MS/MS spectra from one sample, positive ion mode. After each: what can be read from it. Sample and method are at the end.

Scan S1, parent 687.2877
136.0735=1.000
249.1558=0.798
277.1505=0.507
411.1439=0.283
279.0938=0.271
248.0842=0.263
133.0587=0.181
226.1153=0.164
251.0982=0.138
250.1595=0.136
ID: Likely formula C32H42N6O11 ([M+H]+, ion C32H43N6O11+). A better scan would help confirm this. Retention time: 3.0 min.
Candidates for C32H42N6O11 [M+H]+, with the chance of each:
CC(C)CC(NC(=O)C(N)Cc1ccc(O)cc1)C(=O)NC(Cc1ccc(O)cc1)C(=O)NC(CC(=O)O)C(=O)NC(CC(N)=O)C(=O)O 30%
CCC(C)C(NC(=O)C(N)Cc1ccc(O)cc1)C(=O)NC(Cc1ccc(O)cc1)C(=O)NC(CC(=O)O)C(=O)NC(CC(N)=O)C(=O)O (in silico) 4%
not listed 66%
Assigned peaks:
277.1505 = C10H21N4O5+
251.0982 = C7H15N4O6+
249.1558 = C9H21N4O4+
226.1153 = C5H16N5O5+

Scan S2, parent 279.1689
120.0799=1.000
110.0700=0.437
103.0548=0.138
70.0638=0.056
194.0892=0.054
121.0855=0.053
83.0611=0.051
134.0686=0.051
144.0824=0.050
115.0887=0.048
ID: [M+H]+ of C15H22N2O3; a weak lead is H-Phe-Leu-OH, CC(C)CC(NC(=O)C(N)Cc1ccccc1)C(=O)O or something close to it. Likely class: Carboxylic acids and derivatives. Retention time: 3.1 min.
Candidates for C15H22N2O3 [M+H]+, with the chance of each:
H-Phe-Leu-OH, CC(C)CC(NC(=O)C(N)Cc1ccccc1)C(=O)O 16%
Phenylalanylisoleucine, CCC(C)C(NC(=O)C(N)Cc1ccccc1)C(=O)O 4%
not listed 80%
Assigned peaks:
144.0824 = C10H10N+
103.0548 = C8H7+
83.0611 = C4H7N2+
70.0638 = C4H8N+

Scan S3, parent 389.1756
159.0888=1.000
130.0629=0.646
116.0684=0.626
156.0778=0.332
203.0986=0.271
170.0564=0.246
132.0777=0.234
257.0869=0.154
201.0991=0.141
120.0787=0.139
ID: Likely NC(Cc1c[nH]c2ccccc12)C(=O)NC(CO)C(=O)N1CCCC1C(=O)O or a close isomer (C19H24N4O5, [M+H]+). Retention time: 3.0 min.
Candidates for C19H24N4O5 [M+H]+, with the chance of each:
NC(Cc1c[nH]c2ccccc12)C(=O)NC(CO)C(=O)N1CCCC1C(=O)O 78%
not listed 22%
Assigned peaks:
257.0869 = C9H13N4O5+
170.0564 = C6H8N3O3+

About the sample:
Sample origin: Homo sapiens
Mass spectrometer: maXis
Time: time point 5
Extract: methanol
Material: saliva
Title: SEED - Saliva Metabolomics
